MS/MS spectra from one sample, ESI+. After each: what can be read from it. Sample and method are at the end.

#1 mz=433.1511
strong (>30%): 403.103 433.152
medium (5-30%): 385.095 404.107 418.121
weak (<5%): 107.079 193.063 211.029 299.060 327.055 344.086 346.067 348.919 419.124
C22H25O9+; most likely C22H24O9 as [M+H]+. No structure assigned. (p = 0.86). tR 5.6 min.
Peak formulas, by exact mass: 433.152 = C22H25O9+ precursor; 403.103 = C20H19O9+; 193.063 = C14H9O+

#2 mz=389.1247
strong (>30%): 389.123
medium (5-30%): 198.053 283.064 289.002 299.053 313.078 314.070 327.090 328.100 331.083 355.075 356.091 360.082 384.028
Ion formula C20H21O8+; adduct and structure open. A better scan would help confirm this. tR 5.6 min.

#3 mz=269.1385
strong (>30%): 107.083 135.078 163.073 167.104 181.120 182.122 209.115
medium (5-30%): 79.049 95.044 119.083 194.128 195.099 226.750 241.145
Ion formula probably C14H21O5+. Much of the strong signal is not assigned to this ion. tR 5.7 min.

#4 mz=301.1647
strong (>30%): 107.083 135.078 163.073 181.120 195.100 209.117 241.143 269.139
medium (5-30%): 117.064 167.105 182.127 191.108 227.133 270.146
C15H25O6+; most likely C15H24O6 as [M+H]+. No structure assigned. (p = 0.96). tR 5.7 min.
Peak formulas, by exact mass: 269.139 = C14H21O5+; 241.143 = C13H21O4+; 209.117 = C12H17O3+; 195.100 = C11H15O3+; 191.108 = C12H15O2+; 181.120 = C11H17O2+; 167.105 = C10H15O2+; 163.073 = C10H11O2+

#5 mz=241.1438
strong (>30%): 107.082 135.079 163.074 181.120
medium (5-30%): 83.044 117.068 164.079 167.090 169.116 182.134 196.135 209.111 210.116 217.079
Ion formula C13H21O4+; adduct and structure open. A better scan would help confirm this. (p = 0.91). tR 5.7 min.
Peak formulas, by exact mass: 181.120 = C11H17O2+; 163.074 = C10H11O2+; 135.079 = C9H11O+; 117.068 = C9H9+

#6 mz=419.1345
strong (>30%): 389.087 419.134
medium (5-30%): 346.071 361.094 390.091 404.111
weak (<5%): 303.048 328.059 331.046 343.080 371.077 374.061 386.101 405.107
[M+H]+ of C21H22O9; a weak lead is 7-Hydroxy-3,3',4',5,6,8-hexamethoxyflavone, COc1ccc(-c2oc3c(OC)c(O)c(OC)c(OC)c3c(=O)c2OC)cc1OC or something close to it. Likely class: Flavonoids. (p = 0.53). tR 5.7 min.
Peak formulas, by exact mass: 419.134 = C21H23O9+ precursor; 389.087 = C19H17O9+; 371.077 = C19H15O8+; 361.094 = C18H17O8+; 343.080 = C18H15O7+; 331.046 = C16H11O8+; 303.048 = C15H11O7+
Chance of each structure for C21H22O9 [M+H]+: COc1ccc(-c2oc3c(OC)c(OC)c(OC)c(O)c3c(=O)c2OC)cc1OC: 0.30; Natsudaidain, COc1ccc(-c2oc3c(OC)c(OC)c(OC)c(OC)c3c(=O)c2O)cc1OC: 0.07; 7-Hydroxy-3,3',4',5,6,8-hexamethoxyflavone, COc1ccc(-c2oc3c(OC)c(O)c(OC)c(OC)c3c(=O)c2OC)cc1OC: 0.05; Gardenin A, COc1cc(-c2cc(=O)c3c(O)c(OC)c(OC)c(OC)c3o2)cc(OC)c1OC: 0.03; other: 0.55

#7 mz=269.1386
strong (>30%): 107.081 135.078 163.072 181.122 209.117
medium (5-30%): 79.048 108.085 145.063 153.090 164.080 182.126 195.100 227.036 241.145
Ion formula probably C14H21O5+. A better scan would help confirm this. Much of the strong signal is not assigned to this ion. tR 5.7 min.

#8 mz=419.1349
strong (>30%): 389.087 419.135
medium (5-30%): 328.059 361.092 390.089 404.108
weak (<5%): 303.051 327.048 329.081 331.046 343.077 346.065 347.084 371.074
[M+H]+ of C21H22O9; a weak lead is 7-Hydroxy-3,3',4',5,6,8-hexamethoxyflavone, COc1ccc(-c2oc3c(OC)c(O)c(OC)c(OC)c3c(=O)c2OC)cc1OC or something close to it. Likely class: Flavonoids. (p = 0.52). tR 5.7 min.
Peak formulas, by exact mass: 419.135 = C21H23O9+ precursor; 389.087 = C19H17O9+; 371.074 = C19H15O8+; 361.092 = C18H17O8+; 343.077 = C18H15O7+; 331.046 = C16H11O8+; 303.051 = C15H11O7+
Chance of each structure for C21H22O9 [M+H]+: COc1ccc(-c2oc3c(OC)c(OC)c(OC)c(O)c3c(=O)c2OC)cc1OC: 0.30; Natsudaidain, COc1ccc(-c2oc3c(OC)c(OC)c(OC)c(OC)c3c(=O)c2O)cc1OC: 0.07; 7-Hydroxy-3,3',4',5,6,8-hexamethoxyflavone, COc1ccc(-c2oc3c(OC)c(O)c(OC)c(OC)c3c(=O)c2OC)cc1OC: 0.05; Gardenin A, COc1cc(-c2cc(=O)c3c(O)c(OC)c(OC)c(OC)c3o2)cc(OC)c1OC: 0.03; other: 0.55

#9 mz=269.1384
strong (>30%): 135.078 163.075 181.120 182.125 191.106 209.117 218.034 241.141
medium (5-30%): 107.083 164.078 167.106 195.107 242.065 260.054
C14H21O5+; most likely C14H20O5 as [M+H]+. No structure assigned. A better scan would help confirm this. (p = 0.73). tR 5.7 min.
Peak formulas, by exact mass: 241.141 = C13H21O4+; 209.117 = C12H17O3+; 191.106 = C12H15O2+; 181.120 = C11H17O2+; 167.106 = C10H15O2+; 163.075 = C10H11O2+; 135.078 = C9H11O+

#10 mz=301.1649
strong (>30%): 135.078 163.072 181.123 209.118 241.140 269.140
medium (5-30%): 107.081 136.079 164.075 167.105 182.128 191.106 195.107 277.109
C15H25O6+; most likely C15H24O6 as [M+H]+. No structure assigned. (p = 0.95). tR 5.7 min.
Peak formulas, by exact mass: 241.140 = C13H21O4+; 209.118 = C12H17O3+; 191.106 = C12H15O2+; 181.123 = C11H17O2+; 167.105 = C10H15O2+; 135.078 = C9H11O+

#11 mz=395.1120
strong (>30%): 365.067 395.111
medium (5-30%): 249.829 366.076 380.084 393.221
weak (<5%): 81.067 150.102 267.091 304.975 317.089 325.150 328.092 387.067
Ion formula C20H20NaO7+; adduct and structure open. A better scan would help confirm this. tR 5.7 min.

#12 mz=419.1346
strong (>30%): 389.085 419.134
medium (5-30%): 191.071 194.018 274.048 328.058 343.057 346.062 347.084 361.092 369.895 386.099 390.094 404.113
C21H23O9+; most likely C21H22O9 as [M+H]+. No structure assigned. Likely class: Flavonoids. (p = 0.83). tR 5.7 min.
Peak formulas, by exact mass: 419.134 = C21H23O9+ precursor; 389.085 = C19H17O9+; 361.092 = C18H17O8+; 191.071 = C11H11O3+
Chance of each structure for C21H22O9 [M+H]+: 8-Hydroxy-3,5,7,3',4',5'-hexamethoxyflavone, COc1cc(-c2oc3c(O)c(OC)cc(OC)c3c(=O)c2OC)cc(OC)c1OC: 0.07; Natsudaidain, COc1ccc(-c2oc3c(OC)c(OC)c(OC)c(OC)c3c(=O)c2O)cc1OC: 0.04; other: 0.89

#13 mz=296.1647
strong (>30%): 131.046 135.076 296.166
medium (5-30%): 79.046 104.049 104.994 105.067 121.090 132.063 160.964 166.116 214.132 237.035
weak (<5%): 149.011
Ion formula C19H22NO2+; adduct and structure open. A better scan would help confirm this. Much of the strong signal is not assigned to this ion. tR 5.7 min.

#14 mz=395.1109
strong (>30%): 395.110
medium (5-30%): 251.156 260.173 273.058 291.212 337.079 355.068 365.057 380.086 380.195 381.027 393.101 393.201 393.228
Ion formula C20H20NaO7+; adduct and structure open. A better scan would help confirm this. tR 5.8 min.

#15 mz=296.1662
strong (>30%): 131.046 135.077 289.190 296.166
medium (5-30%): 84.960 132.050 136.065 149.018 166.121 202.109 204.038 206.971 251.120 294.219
Ion formula probably C19H22NO2+. Much of the strong signal is not assigned to this ion. tR 5.8 min.

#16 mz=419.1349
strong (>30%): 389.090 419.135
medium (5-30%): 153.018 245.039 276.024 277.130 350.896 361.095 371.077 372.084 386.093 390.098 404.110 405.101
C21H23O9+; most likely C21H22O9 as [M+H]+. No structure assigned. tR 5.8 min.

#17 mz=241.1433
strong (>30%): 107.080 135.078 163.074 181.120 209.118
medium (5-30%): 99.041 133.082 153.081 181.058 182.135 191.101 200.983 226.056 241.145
Ion formula probably C13H21O4+. A better scan would help confirm this. (p = 0.81). tR 5.8 min.
Peak formulas, by exact mass: 209.118 = C12H17O3+; 181.120 = C11H17O2+; 163.074 = C10H11O2+

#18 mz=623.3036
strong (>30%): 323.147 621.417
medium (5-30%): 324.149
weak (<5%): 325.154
Ion formula probably C30H48NaO12+. (p = 0.52). tR 5.8 min.

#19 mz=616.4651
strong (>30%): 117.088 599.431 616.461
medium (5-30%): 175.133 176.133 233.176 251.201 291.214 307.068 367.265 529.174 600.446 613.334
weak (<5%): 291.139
Ion formula probably C30H66NO11+. A better scan would help confirm this. tR 5.8 min.

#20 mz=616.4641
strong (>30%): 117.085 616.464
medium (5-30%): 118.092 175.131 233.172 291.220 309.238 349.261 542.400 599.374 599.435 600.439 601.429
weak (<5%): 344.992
Ion formula probably C30H66NO11+. A better scan would help confirm this. tR 5.9 min.

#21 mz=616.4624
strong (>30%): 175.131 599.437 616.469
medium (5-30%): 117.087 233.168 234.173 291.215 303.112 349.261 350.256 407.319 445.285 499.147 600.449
Neutral losses: NH3 to 599.437. tR 5.9 min.

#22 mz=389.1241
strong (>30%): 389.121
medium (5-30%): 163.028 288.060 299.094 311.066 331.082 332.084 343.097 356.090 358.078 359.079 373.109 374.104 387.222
Ion formula C20H21O8+; adduct and structure open. A better scan would help confirm this. tR 5.9 min.

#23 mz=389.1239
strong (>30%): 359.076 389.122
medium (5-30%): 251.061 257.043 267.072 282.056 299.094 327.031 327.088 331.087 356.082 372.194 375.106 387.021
Ion formula probably C20H21O8+. A better scan would help confirm this. tR 5.9 min.

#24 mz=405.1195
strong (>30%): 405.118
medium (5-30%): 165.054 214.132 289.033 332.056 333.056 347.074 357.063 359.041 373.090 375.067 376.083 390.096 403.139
C20H21O9+; most likely C20H20O9 as [M+H]+. No structure assigned. tR 6.0 min.

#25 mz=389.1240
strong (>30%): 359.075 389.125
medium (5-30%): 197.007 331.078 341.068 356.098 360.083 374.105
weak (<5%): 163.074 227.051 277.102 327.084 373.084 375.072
C20H21O8+; most likely C20H20O8 as [M+H]+. No structure assigned. Likely class: Flavonoids. (p = 0.87). tR 6.0 min.
Peak formulas, by exact mass: 389.125 = C20H21O8+ precursor; 359.075 = C18H15O8+; 331.078 = C17H15O7+; 327.084 = C18H15O6+; 197.007 = C8H5O6+; 163.074 = C10H11O2+
Chance of each structure for C20H20O8 [M+H]+: 5-Demethylnobiletin, COc1ccc(-c2cc(=O)c3c(O)c(OC)c(OC)c(OC)c3o2)cc1OC: 0.26; UNII-8YB4C23QVN, COc1ccc(-c2cc(=O)c3c(OC)c(OC)c(O)c(OC)c3o2)cc1OC: 0.10; other: 0.64

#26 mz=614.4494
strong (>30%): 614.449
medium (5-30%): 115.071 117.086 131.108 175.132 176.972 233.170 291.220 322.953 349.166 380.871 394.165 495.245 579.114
Small ions: 131.108 C7H15O2+. tR 6.1 min.

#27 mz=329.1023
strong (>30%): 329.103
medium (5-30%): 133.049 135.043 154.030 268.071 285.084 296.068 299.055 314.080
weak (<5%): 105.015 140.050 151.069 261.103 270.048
C18H17O6+; most likely C18H16O6 as [M+H]+. No structure assigned. (p = 0.89). tR 6.1 min.
Peak formulas, by exact mass: 329.103 = C18H17O6+ precursor; 299.055 = C16H11O6+; 135.043 = C8H7O2+; 133.049 = C5H9O4+
Chance of each structure for C18H16O6 [M+H]+: COc1ccc(-c2cc(=O)c3c(OC)c(O)c(OC)cc3o2)cc1: 0.08; 2-(2-hydroxyphenyl)-5,6,7-trimethoxychromen-4-one, COc1cc2oc(-c3ccccc3O)cc(=O)c2c(OC)c1OC: 0.07; COc1cc(OC)c2c(=O)c(O)c(-c3ccccc3)oc2c1OC: 0.04; 3-(2-hydroxyphenyl)-5,6,7-trimethoxychromen-4-one, COc1cc2occ(-c3ccccc3O)c(=O)c2c(OC)c1OC: 0.03; other: 0.78

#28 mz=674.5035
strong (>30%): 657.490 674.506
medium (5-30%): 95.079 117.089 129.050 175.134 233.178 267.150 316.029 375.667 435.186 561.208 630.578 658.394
Ion formula C33H72NO12+; adduct and structure open. Another ion of the same compound would help confirm this. Much of the strong signal is not assigned to this ion. tR 6.3 min.

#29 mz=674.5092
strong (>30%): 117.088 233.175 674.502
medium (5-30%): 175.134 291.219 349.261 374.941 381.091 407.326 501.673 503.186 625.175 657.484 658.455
Ion formula probably C33H72NO12+. Another ion of the same compound would help confirm this. tR 6.3 min.

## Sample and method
Organism: Citrus sinensis
Mass spectrometer: maXis 4G
Run details: material: leaf; extract: ethanol (100%)
Data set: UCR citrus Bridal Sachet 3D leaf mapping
